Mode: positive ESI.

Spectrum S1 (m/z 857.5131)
peaks = [(264.9747,27),(283.0030,999),(575.4580,430,"C36H64O3P+"),(597.4584,924,"C31H65O10+"),(601.2342,33),(615.4402,87)]
Result: Composition C43H79NaO13P+; not identified further. Likely class: Glycerophospholipids. A better scan would help confirm this. RT 15.1 min.

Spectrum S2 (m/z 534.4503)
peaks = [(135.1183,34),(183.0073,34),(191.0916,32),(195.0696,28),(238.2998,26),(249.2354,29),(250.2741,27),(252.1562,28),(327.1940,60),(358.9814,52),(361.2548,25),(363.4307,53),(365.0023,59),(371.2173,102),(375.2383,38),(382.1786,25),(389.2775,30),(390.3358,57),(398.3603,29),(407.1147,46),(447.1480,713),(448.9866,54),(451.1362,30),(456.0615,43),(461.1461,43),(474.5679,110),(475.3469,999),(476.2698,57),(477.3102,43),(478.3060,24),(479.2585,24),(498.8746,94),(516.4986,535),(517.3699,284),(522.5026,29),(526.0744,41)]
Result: Best ion formula, uncertain: C33H60NO4+. A better scan would help confirm this. Much of the strong signal is not assigned to this ion. RT 15.3 min.

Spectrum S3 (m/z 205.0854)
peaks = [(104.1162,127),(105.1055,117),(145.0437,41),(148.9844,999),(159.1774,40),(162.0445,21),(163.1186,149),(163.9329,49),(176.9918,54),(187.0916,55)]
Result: Best ion formula, uncertain: C12H13O3+. A better scan would help confirm this. Much of the strong signal is not assigned to this ion. RT 15.2 min.

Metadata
Organism or sample type: Homo sapiens
Instrument: LTQ Velos ETD
Clinical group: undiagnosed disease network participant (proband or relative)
Material: blood plasma
Method: LC-MS/MS lipidomics, positive mode
Dataset: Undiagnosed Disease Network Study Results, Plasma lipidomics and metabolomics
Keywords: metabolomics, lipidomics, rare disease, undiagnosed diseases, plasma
